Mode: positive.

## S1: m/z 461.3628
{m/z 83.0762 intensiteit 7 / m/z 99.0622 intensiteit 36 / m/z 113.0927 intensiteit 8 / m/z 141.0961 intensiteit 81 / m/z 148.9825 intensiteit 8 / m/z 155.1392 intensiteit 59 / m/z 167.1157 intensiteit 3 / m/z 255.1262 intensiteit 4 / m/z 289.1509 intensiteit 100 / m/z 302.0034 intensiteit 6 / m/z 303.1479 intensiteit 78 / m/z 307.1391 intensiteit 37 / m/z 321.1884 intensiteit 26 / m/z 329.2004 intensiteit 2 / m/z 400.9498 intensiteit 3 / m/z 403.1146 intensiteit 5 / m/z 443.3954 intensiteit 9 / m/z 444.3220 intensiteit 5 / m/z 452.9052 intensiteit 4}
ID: Ion formula probably C29H49O4+. A better scan would help confirm this. Much of the strong signal is not assigned to this ion. Observed at 1135 s.

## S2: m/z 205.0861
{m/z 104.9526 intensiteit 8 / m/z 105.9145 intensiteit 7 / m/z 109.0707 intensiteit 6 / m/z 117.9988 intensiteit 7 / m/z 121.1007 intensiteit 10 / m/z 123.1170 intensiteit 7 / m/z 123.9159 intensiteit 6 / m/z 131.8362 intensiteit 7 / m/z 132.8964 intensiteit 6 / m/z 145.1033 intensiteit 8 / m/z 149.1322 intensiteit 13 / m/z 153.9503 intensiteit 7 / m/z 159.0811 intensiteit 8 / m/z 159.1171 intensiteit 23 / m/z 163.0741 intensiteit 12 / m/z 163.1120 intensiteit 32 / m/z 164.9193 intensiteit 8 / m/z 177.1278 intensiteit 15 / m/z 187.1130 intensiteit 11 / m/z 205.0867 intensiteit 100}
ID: Ion formula probably C12H13O3+. A better scan would help confirm this. Observed at 1149 s.

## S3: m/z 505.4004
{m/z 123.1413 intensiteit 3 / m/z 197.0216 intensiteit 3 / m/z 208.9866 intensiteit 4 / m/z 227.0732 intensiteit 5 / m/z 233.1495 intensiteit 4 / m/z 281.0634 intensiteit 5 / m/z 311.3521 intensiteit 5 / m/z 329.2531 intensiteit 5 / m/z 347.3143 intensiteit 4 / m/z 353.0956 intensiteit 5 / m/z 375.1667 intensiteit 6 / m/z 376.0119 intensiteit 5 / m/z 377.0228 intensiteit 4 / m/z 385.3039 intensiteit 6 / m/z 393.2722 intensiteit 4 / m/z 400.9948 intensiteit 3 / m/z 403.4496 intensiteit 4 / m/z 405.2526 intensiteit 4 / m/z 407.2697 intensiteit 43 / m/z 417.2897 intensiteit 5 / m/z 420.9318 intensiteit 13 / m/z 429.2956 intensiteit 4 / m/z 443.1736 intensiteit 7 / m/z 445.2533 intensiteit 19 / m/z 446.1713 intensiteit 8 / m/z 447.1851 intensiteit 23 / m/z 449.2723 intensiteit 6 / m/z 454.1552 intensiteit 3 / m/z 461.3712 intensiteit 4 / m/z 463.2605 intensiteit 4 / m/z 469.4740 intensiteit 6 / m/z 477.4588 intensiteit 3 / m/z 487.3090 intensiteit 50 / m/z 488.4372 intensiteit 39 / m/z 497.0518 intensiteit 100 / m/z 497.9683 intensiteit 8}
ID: Ion formula probably C30H53N2O4+. A better scan would help confirm this. Much of the strong signal is not assigned to this ion. Observed at 1153 s.

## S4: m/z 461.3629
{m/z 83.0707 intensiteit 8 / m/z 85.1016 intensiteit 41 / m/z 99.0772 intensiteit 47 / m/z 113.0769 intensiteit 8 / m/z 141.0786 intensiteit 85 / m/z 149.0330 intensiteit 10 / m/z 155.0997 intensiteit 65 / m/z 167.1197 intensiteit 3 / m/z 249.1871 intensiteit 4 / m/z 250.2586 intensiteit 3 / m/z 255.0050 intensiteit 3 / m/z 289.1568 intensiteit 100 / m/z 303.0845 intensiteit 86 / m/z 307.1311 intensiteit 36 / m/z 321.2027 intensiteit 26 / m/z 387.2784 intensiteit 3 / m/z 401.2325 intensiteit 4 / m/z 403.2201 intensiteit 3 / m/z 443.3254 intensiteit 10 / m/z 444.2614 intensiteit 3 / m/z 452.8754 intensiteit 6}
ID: The ion is C29H49O4+. A better scan would help confirm this. Much of the strong signal is not assigned to this ion. Observed at 1159 s.

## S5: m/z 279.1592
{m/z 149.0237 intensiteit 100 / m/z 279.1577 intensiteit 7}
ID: C16H23O4+; most likely C16H22O4 as [M+H]+. No structure assigned. Class: Benzene and substituted derivatives. Observed at 1166 s.
Annotated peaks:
- 149.0237 C8H5O3+
- 279.1577 C16H23O4+ precursor
Structure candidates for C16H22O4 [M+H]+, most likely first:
- Diisobutyl phthalate, CC(C)COC(=O)c1ccccc1C(=O)OCC(C)C, p=0.30
- Dibutyl phthalate, CCCCOC(=O)c1ccccc1C(=O)OCCCC, p=0.07
- Octyl hydrogen phthalate, CCCCCCCCOC(=O)c1ccccc1C(=O)O, p=0.06
- not listed, p=0.57

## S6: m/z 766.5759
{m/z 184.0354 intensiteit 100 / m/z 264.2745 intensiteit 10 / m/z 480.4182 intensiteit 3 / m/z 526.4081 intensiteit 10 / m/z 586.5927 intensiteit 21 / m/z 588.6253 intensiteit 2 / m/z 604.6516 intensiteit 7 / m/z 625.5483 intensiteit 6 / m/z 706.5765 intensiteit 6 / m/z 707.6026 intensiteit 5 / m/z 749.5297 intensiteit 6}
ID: The ion is C44H81NO7P+. A better scan would help confirm this. Observed at 1170 s.

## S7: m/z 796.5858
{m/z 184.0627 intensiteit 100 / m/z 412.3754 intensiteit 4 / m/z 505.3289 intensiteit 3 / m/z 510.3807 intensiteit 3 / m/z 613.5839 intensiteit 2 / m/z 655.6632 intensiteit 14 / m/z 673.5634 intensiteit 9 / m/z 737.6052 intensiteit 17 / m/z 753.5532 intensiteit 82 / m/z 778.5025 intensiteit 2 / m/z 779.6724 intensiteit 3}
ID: Ion formula probably C45H83NO8P+. A better scan would help confirm this. Much of the strong signal is not assigned to this ion. Observed at 1176 s.

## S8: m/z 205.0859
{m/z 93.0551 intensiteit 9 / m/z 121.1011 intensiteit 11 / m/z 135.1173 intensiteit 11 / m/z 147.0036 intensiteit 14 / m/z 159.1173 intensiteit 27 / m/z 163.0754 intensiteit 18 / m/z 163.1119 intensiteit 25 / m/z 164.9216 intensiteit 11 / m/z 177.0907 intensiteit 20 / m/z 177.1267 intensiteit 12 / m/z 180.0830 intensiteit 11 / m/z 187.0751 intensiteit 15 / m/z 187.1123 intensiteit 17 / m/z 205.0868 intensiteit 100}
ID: Ion formula probably C12H13O3+. A better scan would help confirm this. Observed at 1176 s.

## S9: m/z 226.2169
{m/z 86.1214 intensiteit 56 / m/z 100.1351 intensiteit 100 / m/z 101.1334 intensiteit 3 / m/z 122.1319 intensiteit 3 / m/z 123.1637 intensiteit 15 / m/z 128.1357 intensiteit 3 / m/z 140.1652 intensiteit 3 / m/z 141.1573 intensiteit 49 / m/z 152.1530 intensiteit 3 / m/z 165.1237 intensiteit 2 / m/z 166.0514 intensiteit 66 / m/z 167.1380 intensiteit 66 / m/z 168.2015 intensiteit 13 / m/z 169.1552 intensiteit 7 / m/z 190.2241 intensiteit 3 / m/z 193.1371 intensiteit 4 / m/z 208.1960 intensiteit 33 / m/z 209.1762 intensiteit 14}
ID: Ion formula probably C14H28NO+. A better scan would help confirm this. Much of the strong signal is not assigned to this ion. Observed at 1190 s.

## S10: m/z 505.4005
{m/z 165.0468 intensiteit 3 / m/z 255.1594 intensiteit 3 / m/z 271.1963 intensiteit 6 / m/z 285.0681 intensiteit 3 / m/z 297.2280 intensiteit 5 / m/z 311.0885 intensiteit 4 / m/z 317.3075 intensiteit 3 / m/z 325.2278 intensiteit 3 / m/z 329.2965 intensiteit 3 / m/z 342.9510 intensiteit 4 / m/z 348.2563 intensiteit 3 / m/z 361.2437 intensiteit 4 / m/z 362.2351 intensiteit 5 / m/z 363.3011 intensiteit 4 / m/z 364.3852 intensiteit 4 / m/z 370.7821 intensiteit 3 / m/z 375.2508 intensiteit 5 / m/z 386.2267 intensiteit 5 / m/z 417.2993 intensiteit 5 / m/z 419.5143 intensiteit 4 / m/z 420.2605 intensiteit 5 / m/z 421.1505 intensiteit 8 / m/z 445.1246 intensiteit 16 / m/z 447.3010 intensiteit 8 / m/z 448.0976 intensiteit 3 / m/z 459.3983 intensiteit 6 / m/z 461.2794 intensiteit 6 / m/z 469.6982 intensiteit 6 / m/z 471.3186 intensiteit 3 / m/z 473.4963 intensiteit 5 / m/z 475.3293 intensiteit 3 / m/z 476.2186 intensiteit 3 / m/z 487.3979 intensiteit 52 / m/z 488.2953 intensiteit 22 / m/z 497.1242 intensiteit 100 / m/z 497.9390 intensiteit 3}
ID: Ion formula probably C30H53N2O4+. A better scan would help confirm this. Much of the strong signal is not assigned to this ion. Observed at 1192 s.

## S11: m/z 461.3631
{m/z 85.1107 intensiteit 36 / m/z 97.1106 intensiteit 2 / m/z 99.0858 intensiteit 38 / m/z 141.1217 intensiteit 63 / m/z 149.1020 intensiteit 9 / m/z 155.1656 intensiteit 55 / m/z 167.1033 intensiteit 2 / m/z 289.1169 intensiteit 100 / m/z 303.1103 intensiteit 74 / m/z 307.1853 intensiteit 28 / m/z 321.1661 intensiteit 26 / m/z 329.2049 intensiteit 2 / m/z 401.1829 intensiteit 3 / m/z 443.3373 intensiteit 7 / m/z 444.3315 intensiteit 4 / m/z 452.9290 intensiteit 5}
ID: Ion formula probably C29H49O4+. A better scan would help confirm this. Much of the strong signal is not assigned to this ion. Observed at 1196 s.

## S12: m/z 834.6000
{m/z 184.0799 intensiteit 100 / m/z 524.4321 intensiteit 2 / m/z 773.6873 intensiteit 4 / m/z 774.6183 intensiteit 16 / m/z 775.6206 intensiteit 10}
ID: Ion formula probably C48H85NO8P+. A better scan would help confirm this. Observed at 1199 s.

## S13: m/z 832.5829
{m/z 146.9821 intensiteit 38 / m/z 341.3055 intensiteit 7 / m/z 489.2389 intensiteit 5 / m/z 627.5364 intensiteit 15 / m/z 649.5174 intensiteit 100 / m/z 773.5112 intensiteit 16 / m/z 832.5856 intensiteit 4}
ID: A weak lead: PC 38:4, C46H84NO8P, [M+Na]+. Observed at 1230 s.
Annotated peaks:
- 146.9821 C2H5NaO4P+
- 341.3055 C21H41O3+
- 489.2389 C25H39NaO6P+
- 627.5364 C41H71O4+
- 773.5112 C43H75NaO8P+
- 832.5856 C46H84NNaO8P+ precursor

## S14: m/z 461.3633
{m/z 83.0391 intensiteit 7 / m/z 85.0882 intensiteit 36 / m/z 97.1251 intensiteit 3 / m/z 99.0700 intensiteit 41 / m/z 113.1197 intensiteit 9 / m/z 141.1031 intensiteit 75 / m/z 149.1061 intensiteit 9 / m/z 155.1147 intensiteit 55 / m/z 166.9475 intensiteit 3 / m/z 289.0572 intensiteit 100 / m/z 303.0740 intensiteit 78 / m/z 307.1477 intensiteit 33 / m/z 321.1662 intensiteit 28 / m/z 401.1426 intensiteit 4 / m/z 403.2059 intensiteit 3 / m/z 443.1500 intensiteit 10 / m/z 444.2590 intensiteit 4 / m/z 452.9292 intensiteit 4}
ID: The ion is C29H49O4+. A better scan would help confirm this. Much of the strong signal is not assigned to this ion. Observed at 1240 s.

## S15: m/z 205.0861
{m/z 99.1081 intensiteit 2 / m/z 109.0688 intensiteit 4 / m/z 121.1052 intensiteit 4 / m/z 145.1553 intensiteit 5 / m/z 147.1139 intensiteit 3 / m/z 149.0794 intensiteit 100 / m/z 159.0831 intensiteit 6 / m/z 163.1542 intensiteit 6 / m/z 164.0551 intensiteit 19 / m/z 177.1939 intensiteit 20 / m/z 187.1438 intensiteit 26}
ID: Ion formula probably C12H13O3+. A better scan would help confirm this. Much of the strong signal is not assigned to this ion. Observed at 1241 s.

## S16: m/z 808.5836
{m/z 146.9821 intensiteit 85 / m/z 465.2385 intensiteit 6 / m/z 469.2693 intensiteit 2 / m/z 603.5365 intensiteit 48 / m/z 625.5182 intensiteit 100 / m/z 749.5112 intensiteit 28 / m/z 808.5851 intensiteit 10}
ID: Ion formula probably C44H84NNaO8P+. Class: Glycerophospholipids. Observed at 1243 s.
Annotated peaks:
- 146.9821 C2H5NaO4P+
- 465.2385 C23H39NaO6P+
- 603.5365 C39H71O4+
- 749.5112 C41H75NaO8P+
- 808.5851 C44H84NNaO8P+ precursor

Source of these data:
Acquired on: LTQ Velos ETD
Method: LC-MS/MS lipidomics, positive mode
Run type: pooled QC
Study: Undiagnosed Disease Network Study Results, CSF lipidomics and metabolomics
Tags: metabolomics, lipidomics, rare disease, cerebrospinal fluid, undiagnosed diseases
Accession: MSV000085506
